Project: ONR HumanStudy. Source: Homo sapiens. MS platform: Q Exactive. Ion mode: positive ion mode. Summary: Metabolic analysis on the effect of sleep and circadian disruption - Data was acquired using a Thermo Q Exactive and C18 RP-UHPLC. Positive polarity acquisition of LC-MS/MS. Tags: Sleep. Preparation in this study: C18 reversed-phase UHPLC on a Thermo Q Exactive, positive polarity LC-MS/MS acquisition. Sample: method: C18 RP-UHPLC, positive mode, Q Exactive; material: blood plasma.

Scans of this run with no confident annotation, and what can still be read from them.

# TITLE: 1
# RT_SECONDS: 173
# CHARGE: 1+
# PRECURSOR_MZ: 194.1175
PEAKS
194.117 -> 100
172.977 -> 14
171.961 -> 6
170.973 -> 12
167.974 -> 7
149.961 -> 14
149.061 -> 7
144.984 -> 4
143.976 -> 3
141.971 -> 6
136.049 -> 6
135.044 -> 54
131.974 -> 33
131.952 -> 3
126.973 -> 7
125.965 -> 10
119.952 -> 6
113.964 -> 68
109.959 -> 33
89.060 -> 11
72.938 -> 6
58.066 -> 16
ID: Best ion formula, uncertain: C11H16NO2+.

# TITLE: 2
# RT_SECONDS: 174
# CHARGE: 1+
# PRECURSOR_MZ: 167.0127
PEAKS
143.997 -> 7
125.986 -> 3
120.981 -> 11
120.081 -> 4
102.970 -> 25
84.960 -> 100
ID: Likely inorganic or metal-containing ion.

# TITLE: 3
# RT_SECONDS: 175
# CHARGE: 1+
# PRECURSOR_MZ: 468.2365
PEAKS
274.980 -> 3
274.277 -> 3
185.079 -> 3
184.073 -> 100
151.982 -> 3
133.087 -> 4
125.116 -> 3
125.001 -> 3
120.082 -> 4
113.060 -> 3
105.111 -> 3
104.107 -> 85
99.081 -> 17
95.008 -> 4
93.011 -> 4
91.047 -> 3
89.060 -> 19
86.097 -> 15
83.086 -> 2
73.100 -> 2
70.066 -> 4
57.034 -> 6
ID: A weak lead: LPC 12:2;O2, C20H38NO9P, [M+H]+.
Peak formulas, by exact mass: 57.034 = C3H5O+; 70.066 = C4H8N+; 86.097 = C5H12N+; 89.060 = C4H9O2+; 99.081 = C6H11O+; 104.107 = C5H14NO+; 184.073 = C5H15NO4P+

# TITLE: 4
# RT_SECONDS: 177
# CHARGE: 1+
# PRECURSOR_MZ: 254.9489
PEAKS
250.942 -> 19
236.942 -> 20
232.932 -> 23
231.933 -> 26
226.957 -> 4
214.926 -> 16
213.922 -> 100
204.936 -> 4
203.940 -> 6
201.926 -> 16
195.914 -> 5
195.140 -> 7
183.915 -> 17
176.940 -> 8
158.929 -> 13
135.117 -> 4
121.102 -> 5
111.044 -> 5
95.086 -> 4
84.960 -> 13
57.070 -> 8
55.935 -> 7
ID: Likely inorganic or metal-containing ion.

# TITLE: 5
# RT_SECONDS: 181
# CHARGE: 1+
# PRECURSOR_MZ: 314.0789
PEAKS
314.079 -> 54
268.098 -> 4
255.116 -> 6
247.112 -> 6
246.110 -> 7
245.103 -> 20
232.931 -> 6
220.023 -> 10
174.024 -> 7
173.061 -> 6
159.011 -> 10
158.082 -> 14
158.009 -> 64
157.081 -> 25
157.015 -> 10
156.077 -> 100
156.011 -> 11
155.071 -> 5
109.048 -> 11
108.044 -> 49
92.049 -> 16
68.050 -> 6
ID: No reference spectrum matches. Formula: undetermined. Low-mass fragments fit 92.049 C6H6N+, 68.050 C4H6N+.

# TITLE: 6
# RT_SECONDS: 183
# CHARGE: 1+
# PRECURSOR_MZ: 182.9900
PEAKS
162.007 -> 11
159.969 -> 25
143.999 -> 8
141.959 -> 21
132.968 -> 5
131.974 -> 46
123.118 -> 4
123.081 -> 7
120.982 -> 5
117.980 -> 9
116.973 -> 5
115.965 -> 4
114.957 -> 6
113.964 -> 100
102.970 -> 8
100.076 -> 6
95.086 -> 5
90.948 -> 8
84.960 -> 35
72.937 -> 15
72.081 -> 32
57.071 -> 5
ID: Likely inorganic or metal-containing ion.

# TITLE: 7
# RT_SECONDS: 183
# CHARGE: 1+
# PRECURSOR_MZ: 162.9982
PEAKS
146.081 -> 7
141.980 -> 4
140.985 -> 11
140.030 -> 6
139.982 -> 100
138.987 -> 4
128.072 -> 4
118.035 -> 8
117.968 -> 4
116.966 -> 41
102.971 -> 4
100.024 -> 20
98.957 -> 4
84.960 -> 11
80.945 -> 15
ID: Likely inorganic or metal-containing ion.

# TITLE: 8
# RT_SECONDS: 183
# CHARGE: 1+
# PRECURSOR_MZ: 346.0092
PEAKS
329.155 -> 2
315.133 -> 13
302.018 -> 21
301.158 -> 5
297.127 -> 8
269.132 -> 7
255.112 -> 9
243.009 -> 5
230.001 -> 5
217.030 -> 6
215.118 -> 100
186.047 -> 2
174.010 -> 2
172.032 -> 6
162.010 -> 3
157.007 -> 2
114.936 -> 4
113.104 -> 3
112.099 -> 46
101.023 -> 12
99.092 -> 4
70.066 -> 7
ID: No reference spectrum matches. Formula: undetermined. Mass differences fit CO2 to 302.018. Low-mass fragments fit 101.023 C4H5O3+, 70.066 C4H8N+.
